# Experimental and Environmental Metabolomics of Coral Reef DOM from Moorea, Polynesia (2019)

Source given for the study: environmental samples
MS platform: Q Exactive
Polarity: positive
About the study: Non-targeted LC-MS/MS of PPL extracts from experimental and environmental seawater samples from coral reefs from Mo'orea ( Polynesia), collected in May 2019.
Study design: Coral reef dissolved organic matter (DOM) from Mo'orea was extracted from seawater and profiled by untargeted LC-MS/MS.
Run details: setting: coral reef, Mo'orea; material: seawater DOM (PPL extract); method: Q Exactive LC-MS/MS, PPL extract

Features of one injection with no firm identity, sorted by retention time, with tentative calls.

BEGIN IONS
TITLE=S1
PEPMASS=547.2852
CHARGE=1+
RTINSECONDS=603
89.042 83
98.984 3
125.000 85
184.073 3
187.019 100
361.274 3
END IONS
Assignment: Ranked ion formulas (unconfirmed): C27H48O7PS+, score 0.12.

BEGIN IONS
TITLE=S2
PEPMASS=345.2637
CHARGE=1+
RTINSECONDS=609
79.054 16 C6H7+
81.070 36 C6H9+
85.101 48 C6H13+
93.070 31 C7H9+
95.086 60 C7H11+
107.086 22 C8H11+
113.096 58 C7H13O+
121.101 68 C9H13+
131.085 14 C10H11+
139.112 59 C9H15O+
147.117 32 C11H15+
149.096 28 C10H13O+
155.107 18 C9H15O2+
165.127 36 C11H17O+
167.107 17 C10H15O2+
183.138 24 C11H19O2+
185.117 21 C10H17O3+
193.122 17
217.143 26 C11H21O4+
277.216 100 C18H29O2+
295.227 28 C18H31O3+
309.242 59 C19H33O3+
END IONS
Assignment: Tentatively the lipid FA 18:1;O3 methyl ester (C19H36O5, [M+H]+).

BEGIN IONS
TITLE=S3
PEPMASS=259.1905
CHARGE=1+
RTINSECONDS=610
83.049 13 C5H7O+
101.060 85 C5H9O2+
111.044 100 C6H7O2+
129.055 97 C6H9O3+
147.065 58 C6H11O4+
END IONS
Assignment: Likely Mono(2-ethylhexyl) adipate, CCCCC(CC)COC(=O)CCCCC(=O)O or a close isomer (C14H26O4, [M+H]+).
Ranked candidates for C14H26O4 [M+H]+: Mono(2-ethylhexyl) adipate, CCCCC(CC)COC(=O)CCCCC(=O)O: 0.20; Diisobutyl adipate, CC(C)COC(=O)CCCCC(=O)OCC(C)C: 0.04; something else: 0.76

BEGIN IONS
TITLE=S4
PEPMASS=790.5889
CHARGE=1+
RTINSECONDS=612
87.044 3
97.065 6 C6H9O+
99.081 7 C6H11O+
101.096 5 C6H13O+
115.076 25 C6H11O2+
117.091 100 C6H13O2+
175.133 38 C9H19O3+
233.175 16 C12H25O4+
291.216 3
END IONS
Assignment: [M+NH4]+ of C39H80O14, probably CC(O)COC(C)COC(C)COC(C)COC(C)COC(C)COC(C)COC(C)COC(C)COC(C)COC(C)COC(C)COC(C)CO.
Ranked candidates for C39H80O14 [M+NH4]+: CC(O)COC(C)COC(C)COC(C)COC(C)COC(C)COC(C)COC(C)COC(C)COC(C)COC(C)COC(C)COC(C)CO: 0.76; something else: 0.24

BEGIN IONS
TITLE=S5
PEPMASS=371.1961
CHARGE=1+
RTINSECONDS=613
81.070 9 C6H9+
85.065 6 C5H9O+
93.070 7 C7H9+
95.086 11 C7H11+
105.070 6 C8H9+
107.086 11 C8H11+
109.101 8 C8H13+
119.086 8 C9H11+
121.101 8 C9H13+
123.117 6 C9H15+
133.102 10 C10H13+
141.128 6 C9H17O+
159.118 6 C12H15+
175.015 15
277.217 8 C18H29O2+
295.227 10 C18H31O3+
303.155 11
310.311 33
315.136 25
335.220 100 C18H32NaO4+
353.303 6
371.192 99 C18H33ClNaO4+ (precursor)
END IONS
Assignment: Likely formula C18H33ClO4 ([M+Na]+, ion C18H33ClNaO4+). A better scan would help confirm this.

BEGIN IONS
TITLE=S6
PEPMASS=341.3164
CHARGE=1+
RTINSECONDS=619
81.070 61 C6H9+
93.070 20 C7H9+
95.086 69 C7H11+
107.086 22 C8H11+
109.101 54 C8H13+
121.101 34 C9H13+
123.117 33 C9H15+
133.101 17 C10H13+
135.117 32 C10H15+
137.133 17 C10H17+
147.117 20 C11H15+
149.133 27 C11H17+
161.133 16 C12H17+
163.148 25 C12H19+
173.133 20 C13H17+
177.164 16 C13H21+
224.201 29 C14H26NO+
243.211 58
261.221 99
278.248 100 C18H32NO+
279.232 79
296.259 94 C18H34NO2+
END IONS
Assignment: Tentative composition C20H41N2O2+. Another ion of the same compound would help confirm this.

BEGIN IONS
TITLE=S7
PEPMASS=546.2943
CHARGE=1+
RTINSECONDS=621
81.070 9 C6H9+
83.086 3
85.101 8 C6H13+
95.086 15 C7H11+
97.101 6 C7H13+
109.101 10 C8H13+
111.117 5 C8H15+
123.117 6 C9H15+
137.133 3
211.206 22 C14H27O+
229.216 5 C14H29O2+
285.243 100 C17H33O3+
303.253 13 C17H35O4+
END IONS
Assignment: Tentatively the lipid SQMG 14:0 (C23H44O11S, [M+NH4]+).

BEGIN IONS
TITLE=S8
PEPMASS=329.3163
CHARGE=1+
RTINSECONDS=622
81.070 91 C6H9+
83.086 44 C6H11+
93.070 34 C7H9+
95.086 98 C7H11+
97.101 36 C7H13+
104.071 28 C4H10NO2+
107.086 69 C8H11+
109.101 62 C8H13+
119.086 23 C9H11+
121.101 59 C9H13+
123.117 41 C9H15+
135.081 39 C9H11O+
135.117 46 C10H15+
149.133 29 C11H17+
163.076 48
249.222 30
279.235 25
284.212 24
284.259 100 C17H34NO2+
285.243 46
294.251 67
311.241 28
END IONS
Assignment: Tentative composition C19H41N2O2+. This spectrum alone may not be enough to confirm it.
